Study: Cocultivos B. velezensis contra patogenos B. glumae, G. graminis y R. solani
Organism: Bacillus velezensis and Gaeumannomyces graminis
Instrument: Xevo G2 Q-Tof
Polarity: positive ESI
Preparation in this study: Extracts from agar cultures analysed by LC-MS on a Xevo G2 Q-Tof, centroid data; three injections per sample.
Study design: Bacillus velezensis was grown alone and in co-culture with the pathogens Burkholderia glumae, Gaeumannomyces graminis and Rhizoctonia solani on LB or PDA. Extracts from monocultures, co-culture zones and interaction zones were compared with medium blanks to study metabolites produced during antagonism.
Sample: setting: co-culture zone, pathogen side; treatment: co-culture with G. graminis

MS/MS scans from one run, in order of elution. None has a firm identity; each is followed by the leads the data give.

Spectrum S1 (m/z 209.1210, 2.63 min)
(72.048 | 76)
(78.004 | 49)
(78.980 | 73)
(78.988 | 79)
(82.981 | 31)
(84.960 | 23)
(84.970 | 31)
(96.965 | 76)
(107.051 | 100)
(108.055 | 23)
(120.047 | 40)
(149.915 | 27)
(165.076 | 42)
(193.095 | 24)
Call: No confident match or formula.

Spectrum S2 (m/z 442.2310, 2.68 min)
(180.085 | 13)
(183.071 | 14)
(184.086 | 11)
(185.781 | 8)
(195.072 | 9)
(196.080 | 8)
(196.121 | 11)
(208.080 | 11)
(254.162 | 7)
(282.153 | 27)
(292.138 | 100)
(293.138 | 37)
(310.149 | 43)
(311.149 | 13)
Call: No confident match or formula.

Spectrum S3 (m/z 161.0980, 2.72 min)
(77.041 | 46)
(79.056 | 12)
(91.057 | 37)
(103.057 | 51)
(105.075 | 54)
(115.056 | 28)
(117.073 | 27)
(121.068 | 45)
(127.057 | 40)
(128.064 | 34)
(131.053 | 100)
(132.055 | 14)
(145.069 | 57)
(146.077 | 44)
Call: Tentative composition C11H13O+. This scan alone may not settle the call. Some main peaks are unassigned, so the spectrum may be mixed.

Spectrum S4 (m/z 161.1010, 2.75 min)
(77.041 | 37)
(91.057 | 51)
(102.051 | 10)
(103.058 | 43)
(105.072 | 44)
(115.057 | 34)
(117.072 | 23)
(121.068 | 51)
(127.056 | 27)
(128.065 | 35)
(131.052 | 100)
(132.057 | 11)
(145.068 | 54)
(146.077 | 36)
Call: Unknown.

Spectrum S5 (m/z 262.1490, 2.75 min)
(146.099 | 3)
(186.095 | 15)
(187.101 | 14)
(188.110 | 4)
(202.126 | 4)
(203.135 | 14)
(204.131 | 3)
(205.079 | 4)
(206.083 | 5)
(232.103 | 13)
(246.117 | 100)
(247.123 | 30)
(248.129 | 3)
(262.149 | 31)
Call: Formula candidates: C12H24NO3S+ 0.55. The first would be C12H23NO3S as [M+H]+. If C12H24NO3S+: peaks explained: 246.117 C11H20NO3S+, 232.103 C10H18NO3S+, 186.095 C9H16NOS+.

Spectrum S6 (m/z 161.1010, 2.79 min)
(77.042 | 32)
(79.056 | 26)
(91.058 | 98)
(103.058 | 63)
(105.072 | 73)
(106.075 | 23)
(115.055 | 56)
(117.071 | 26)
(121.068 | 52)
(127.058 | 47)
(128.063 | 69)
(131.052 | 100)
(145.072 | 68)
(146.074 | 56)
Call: No confident match or formula.

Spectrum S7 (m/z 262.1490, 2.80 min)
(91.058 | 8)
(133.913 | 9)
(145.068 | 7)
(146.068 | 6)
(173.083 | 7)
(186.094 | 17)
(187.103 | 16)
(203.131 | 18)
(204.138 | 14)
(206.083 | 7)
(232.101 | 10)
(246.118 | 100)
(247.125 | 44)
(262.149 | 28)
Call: Formula candidates: C12H24NO3S+ 0.31.

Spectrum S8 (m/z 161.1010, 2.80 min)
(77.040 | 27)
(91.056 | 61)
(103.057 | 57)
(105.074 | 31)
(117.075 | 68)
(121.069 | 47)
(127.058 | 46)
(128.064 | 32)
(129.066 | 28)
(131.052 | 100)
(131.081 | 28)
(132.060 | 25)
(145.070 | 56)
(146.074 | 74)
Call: Not annotated.

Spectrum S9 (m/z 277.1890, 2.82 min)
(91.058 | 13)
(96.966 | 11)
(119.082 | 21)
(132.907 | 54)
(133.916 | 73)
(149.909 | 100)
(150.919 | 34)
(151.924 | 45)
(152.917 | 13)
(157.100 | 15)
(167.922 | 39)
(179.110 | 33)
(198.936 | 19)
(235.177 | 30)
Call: Neutral losses: C2H2O to 235.177. By mass alone: 119.082 C4H11N2O2+.

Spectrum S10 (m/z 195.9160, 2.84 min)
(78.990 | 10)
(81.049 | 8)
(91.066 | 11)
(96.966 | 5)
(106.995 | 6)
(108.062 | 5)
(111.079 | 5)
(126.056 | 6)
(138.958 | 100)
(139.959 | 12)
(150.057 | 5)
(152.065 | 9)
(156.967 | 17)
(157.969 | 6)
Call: Likely inorganic or metal-containing ion. Confidence 0.80.

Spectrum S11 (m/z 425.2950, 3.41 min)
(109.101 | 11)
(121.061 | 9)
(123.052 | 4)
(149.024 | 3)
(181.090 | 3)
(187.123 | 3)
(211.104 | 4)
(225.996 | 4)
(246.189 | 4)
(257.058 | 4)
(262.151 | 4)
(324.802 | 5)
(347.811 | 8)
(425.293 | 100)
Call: No confident match or formula.

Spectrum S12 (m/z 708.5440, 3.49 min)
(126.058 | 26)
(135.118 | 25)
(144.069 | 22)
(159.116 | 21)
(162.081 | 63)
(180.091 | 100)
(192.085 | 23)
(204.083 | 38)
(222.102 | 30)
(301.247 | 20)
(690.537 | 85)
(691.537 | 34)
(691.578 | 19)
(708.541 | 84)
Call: By mass alone: 135.118 C10H15+.

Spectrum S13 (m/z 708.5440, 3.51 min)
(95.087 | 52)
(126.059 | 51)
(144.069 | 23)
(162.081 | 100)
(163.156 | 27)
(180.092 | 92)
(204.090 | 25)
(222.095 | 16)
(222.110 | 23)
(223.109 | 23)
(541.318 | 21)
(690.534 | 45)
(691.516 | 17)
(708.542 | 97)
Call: Tentative composition C41H74NO8+.

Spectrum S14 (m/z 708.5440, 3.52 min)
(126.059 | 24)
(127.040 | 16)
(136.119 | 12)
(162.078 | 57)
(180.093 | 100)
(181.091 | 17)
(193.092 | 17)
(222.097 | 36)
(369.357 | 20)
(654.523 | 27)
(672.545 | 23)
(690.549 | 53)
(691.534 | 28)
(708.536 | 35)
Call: Tentative composition C41H74NO8+.

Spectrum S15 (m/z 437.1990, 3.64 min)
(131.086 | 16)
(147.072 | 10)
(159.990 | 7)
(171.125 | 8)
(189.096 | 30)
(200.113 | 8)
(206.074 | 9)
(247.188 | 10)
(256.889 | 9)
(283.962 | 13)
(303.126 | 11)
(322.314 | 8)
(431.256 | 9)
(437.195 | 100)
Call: By mass alone: 171.125 C7H15N4O+, 131.086 C10H11+.
